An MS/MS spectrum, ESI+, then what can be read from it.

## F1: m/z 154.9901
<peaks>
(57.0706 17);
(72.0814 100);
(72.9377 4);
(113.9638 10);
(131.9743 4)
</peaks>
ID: Likely iron adduct ion: FeC4H7N2O+. This scan alone may not settle the call. Observed at 3.1 min.

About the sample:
Species: Homo sapiens
Acquired on: Q Exactive
Material: blood plasma
Title: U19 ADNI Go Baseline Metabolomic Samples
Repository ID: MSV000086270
